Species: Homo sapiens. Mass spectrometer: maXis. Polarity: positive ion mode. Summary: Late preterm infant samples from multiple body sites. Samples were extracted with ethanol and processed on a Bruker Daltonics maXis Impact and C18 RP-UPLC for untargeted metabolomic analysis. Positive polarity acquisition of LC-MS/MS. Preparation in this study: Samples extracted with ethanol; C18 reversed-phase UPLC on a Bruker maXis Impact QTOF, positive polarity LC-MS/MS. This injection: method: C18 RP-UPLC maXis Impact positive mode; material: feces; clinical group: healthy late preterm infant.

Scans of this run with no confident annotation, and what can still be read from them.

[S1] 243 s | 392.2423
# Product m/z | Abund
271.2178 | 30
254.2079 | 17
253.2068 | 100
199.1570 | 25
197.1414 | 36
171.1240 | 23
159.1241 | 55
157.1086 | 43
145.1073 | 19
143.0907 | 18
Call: Ion formula probably C22H34NO5+. Another ion of the same compound would help confirm this. Confidence 0.59.

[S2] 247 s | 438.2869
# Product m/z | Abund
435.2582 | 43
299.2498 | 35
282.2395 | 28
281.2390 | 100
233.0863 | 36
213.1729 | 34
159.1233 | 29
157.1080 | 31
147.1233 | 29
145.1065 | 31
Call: Ion formula probably C22H41NNaO6+. Another ion of the same compound would help confirm this.

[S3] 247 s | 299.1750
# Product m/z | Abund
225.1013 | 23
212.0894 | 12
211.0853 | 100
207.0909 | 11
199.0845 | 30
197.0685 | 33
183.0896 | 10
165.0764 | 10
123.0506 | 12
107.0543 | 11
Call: Ion formula probably C18H23N2O2+. Another ion of the same compound would help confirm this. Much of the strong signal is not assigned to this ion.

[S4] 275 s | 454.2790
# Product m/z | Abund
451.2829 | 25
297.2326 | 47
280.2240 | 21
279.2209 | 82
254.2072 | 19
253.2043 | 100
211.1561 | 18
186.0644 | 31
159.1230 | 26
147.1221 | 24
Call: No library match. Formula: undetermined.

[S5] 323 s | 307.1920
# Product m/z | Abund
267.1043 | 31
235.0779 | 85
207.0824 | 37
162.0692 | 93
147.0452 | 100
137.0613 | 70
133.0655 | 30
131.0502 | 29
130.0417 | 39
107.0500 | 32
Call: A weak lead: FA 18:5;O2, C18H26O4, [M+H]+. This scan alone may not settle the call. Confidence 0.53.
Assigned peaks: 107.0500 = C7H7O+; 131.0502 = C9H7O+; 133.0655 = C9H9O+; 137.0613 = C8H9O2+; 147.0452 = C9H7O2+
